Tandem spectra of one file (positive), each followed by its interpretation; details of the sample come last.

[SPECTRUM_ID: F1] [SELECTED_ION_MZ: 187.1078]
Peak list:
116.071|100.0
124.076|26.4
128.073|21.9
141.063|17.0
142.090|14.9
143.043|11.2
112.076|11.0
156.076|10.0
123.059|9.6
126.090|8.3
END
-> Tentative composition C8H15N2O3+. RT = 21 s.
Candidates for C8H14N2O3 [M+H]+, with the chance of each: Alanyl-proline, CC(N)C(=O)N1CCCC1C(=O)O: 0.23; none of these: 0.77
Assigned peaks: 112.076 = C6H10NO+ (C2H5NO2 lost); 116.071 = C5H10NO2+ (C3H5NO lost); 124.076 = C7H10NO+ (CH5NO2 lost); 126.090 = C7H12NO+ (CH3NO2 lost)

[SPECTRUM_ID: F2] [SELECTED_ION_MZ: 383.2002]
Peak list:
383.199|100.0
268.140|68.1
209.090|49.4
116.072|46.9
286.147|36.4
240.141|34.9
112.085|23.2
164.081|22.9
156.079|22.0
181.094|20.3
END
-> By mass alone: 116.072 C5H10NO2+. RT = 38 s

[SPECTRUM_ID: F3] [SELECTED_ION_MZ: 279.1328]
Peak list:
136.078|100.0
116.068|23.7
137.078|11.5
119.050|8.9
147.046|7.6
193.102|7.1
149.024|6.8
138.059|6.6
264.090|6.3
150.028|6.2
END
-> Ion C14H19N2O4+, likely [M+H]+ of C14H18N2O4; structure open. Some main peaks are unassigned, so the spectrum may be mixed. RT = 44 s

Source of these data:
Source given for the study: animalia
Instrument: maXis
Preparation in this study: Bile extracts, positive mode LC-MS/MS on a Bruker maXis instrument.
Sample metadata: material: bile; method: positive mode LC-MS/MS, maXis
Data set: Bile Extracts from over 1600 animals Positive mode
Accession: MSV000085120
